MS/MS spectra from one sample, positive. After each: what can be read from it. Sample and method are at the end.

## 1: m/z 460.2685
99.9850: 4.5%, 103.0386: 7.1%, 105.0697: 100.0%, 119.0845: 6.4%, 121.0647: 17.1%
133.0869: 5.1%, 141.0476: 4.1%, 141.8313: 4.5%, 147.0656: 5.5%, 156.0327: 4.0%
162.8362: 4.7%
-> By mass alone: 121.0647 C8H9O+, 119.0845 C9H11+, 105.0697 C8H9+, 103.0386 C4H7O3+. RT = 7.5 min

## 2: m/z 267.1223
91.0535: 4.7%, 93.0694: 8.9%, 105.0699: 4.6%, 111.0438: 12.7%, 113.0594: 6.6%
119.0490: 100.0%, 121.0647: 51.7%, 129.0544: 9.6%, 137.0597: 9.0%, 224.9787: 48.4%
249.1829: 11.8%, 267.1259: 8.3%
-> Tentative composition C14H19O5+. RT = 7.0 min.
Peak formulas, by exact mass: 137.0597: C8H9O2+; 129.0544: C6H9O3+; 121.0647: C8H9O+; 119.0490: C8H7O+; 113.0594: C6H9O2+; 111.0438: C6H7O2+; 105.0699: C8H9+; 93.0694: C7H9+; 91.0535: C7H7+

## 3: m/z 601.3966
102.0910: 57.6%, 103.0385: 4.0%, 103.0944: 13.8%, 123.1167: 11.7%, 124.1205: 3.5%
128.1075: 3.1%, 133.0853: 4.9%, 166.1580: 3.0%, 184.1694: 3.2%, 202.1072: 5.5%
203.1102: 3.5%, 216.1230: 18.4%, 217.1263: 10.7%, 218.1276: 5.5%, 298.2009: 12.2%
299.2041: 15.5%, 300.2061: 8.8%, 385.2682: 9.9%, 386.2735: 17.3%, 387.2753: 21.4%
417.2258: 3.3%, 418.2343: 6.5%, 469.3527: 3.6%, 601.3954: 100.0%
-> By mass alone: 166.1580 C11H20N+, 128.1075 C7H14NO+, 123.1167 C9H15+, 103.0385 C4H7O3+. RT = 9.0 min

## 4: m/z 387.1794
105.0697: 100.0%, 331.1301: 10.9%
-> Tentative composition C22H27O6+. This scan alone may not settle the call. RT = 8.2 min.
Peak formulas, by exact mass: 105.0697: C8H9+
Structure candidates for C22H26O6 [M+H]+, most likely first: 31% Cc1ccc(C2OC3COC(c4ccc(C)cc4)OC3C(C(O)CO)O2)cc1; 69% none of these

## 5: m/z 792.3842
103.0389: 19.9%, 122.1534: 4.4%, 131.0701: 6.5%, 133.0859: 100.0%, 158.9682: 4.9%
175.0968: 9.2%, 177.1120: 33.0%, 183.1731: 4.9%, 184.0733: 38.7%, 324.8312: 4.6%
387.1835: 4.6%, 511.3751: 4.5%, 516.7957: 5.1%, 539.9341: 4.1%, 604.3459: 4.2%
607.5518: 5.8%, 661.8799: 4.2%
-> By mass alone: 133.0859 C6H13O3+, 103.0389 C4H7O3+. Commonly read as 133.0859 (polyethylene glycol unit), though other structures fit. RT = 7.4 min

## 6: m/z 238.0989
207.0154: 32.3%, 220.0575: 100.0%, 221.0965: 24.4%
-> The ion is C13H17ClNO+. This scan alone may not settle the call. Some main peaks are unassigned, so the spectrum may be mixed. RT = 7.0 min

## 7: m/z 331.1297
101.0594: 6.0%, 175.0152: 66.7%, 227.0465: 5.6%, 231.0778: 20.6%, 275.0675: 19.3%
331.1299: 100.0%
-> Tentative composition C15H24O6P+. RT = 9.1 min.
Peak formulas, by exact mass: 331.1299: precursor; 275.0675: C11H16O6P+; 231.0778: C10H16O4P+; 227.0465: C10H12O4P+; 175.0152: C6H8O4P+; 101.0594: C5H9O2+
Structure candidates for C15H23O6P [M+H]+, most likely first: 15% CCCCOP(=O)(OCC1(CO)COC1)Oc1ccccc1 (in silico); 85% none of these

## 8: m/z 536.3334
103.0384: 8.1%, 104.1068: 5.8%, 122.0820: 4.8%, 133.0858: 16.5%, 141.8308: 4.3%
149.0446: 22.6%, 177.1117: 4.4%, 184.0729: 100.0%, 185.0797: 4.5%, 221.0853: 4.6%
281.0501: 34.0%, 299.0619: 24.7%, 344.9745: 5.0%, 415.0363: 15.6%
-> By mass alone: 104.1068 C5H14NO+, 103.0384 C4H7O3+. RT = 8.4 min

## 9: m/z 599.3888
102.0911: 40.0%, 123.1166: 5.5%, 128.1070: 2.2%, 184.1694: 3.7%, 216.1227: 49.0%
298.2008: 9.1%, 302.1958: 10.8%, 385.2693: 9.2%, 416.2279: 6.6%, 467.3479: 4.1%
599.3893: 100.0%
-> By mass alone: 123.1166 C9H15+. Formula candidates: C31H55N2O9+ (score 0.32, explains 100%). RT = 8.5 min

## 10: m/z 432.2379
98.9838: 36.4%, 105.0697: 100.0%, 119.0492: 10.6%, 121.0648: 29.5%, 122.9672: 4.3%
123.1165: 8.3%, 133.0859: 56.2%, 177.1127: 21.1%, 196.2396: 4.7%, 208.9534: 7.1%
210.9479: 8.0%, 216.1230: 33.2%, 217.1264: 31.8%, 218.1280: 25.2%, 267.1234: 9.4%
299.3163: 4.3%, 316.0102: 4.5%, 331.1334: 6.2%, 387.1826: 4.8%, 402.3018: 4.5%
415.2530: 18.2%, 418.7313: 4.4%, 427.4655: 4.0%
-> By mass alone: 133.0859 C6H13O3+, 123.1165 C9H15+, 121.0648 C8H9O+, 105.0697 C8H9+. Commonly read as 133.0859 (polyethylene glycol unit), though other structures fit. RT = 8.2 min

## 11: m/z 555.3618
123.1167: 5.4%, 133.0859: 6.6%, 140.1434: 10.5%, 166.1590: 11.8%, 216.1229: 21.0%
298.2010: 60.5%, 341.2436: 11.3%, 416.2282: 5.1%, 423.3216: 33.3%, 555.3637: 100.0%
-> Neutral losses: C5H8O4 to 423.3216. By mass alone: 166.1590 C11H20N+, 140.1434 C9H18N+, 133.0859 C6H13O3+, 123.1167 C9H15+. Formula candidates: C29H51N2O8+ (score 0.42, explains 98%). RT = 6.9 min

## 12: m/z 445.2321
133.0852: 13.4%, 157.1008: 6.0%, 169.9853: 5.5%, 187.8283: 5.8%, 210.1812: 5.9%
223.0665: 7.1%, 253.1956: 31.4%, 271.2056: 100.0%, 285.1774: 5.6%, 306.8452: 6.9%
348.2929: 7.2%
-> By mass alone: 157.1008 C12H13+. Formula candidates: C22H38O7P+ (score 0.21, explains 74%). RT = 7.7 min

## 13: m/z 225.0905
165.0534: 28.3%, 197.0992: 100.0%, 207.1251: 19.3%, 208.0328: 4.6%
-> The ion is C15H13O2+. This scan alone may not settle the call. RT = 8.5 min

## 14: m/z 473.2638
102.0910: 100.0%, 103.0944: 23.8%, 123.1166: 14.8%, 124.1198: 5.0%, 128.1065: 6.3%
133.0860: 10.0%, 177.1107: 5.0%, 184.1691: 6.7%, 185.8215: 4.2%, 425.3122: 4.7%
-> By mass alone: 133.0860 C6H13O3+, 123.1166 C9H15+. RT = 7.8 min

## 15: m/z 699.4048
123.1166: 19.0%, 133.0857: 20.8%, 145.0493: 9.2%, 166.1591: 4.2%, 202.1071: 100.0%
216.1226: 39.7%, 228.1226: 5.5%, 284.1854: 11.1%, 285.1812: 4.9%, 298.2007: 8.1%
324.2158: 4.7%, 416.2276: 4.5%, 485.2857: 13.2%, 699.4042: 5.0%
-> By mass alone: 123.1166 C9H15+. Formula candidates: C35H59N2O12+ (score 0.09, explains 97%). RT = 7.8 min

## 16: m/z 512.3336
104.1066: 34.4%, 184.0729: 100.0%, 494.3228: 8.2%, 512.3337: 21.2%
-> A weak lead: LPC 16:0;O, C24H50NO8P, [M+H]+. RT = 7.6 min.
Peak formulas, by exact mass: 512.3337: precursor; 494.3228: C24H49NO7P+; 184.0729: C5H15NO4P+; 104.1066: C5H14NO+

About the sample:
Organism: Papio anubis
Mass spectrometer: LTQ Orbitrap Velos (Thermo Scientific)
Material: fetal cardiac tissue
Dataset: MetaboLights MTBLS426 - GNPS Sexual dimorphism in the fetal cardiac response to maternal nutrient restriction.
Keywords: Papio anubis
